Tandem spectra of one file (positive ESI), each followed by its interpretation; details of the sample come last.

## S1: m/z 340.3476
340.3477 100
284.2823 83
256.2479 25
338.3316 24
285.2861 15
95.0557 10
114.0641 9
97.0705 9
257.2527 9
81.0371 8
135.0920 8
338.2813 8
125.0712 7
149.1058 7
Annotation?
Fragments with one fitting formula: 135.0920 C8H11N2+, 125.0712 C6H9N2O+. Observed at 365 s.

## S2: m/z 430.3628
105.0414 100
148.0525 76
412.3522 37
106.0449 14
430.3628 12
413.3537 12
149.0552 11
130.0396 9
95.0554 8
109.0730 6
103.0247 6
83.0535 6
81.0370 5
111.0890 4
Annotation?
Precursor loses H2O to 412.3522. Fragments with one fitting formula: 130.0396 C7H4N3+. Observed at 367 s.

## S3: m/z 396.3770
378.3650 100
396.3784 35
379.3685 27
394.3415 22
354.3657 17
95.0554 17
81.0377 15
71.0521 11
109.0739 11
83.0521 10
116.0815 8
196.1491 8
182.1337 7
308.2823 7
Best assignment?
Precursor loses H2O to 378.3650, C2H2O to 354.3657. Fragments with one fitting formula: 116.0815 C4H10N3O+. Observed at 370 s.

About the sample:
Source: Moorena bouillonii
Mass spectrometer: impact HD
Extract: dichloromethane-methanol (2:1)
Shrimp association: shrimp
Material: cyanobacterial biomass
Setting: Paracel Islands
Latitude and longitude as deposited: 16.85 N, 112.35 E
Data set: Moorena bouillonii extracts
Tags: Cyanobacterium, Moorena bouillonii
Accession: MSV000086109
